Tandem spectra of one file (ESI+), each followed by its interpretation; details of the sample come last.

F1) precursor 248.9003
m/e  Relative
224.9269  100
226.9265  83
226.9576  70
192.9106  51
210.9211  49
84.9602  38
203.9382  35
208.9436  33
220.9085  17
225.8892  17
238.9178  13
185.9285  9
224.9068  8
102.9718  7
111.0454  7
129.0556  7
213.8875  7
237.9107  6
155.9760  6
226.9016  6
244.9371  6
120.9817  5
Reads as inorganic or metal-containing ion. Retention time: 11.5 min.

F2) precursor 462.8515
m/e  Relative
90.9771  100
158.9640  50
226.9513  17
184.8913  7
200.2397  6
Likely salt cluster ion: C4H8O10Cl2Na6K+. Retention time: 10.8 min.

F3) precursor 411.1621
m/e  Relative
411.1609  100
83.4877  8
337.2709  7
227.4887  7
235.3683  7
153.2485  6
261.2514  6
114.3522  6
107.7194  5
Composition C18H28NaO9+; not identified further. Another ion of the same compound would help confirm this. Retention time: 12.0 min.

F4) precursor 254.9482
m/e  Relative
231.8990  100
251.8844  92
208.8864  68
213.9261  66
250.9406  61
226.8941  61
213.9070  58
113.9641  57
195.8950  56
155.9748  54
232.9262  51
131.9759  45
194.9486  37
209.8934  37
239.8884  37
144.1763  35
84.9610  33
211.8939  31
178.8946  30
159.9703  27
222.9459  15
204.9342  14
Reads as inorganic or metal-containing ion. A better scan would help confirm this. Retention time: 11.2 min.

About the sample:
Species: Homo sapiens
Acquired on: Q Exactive
Preparation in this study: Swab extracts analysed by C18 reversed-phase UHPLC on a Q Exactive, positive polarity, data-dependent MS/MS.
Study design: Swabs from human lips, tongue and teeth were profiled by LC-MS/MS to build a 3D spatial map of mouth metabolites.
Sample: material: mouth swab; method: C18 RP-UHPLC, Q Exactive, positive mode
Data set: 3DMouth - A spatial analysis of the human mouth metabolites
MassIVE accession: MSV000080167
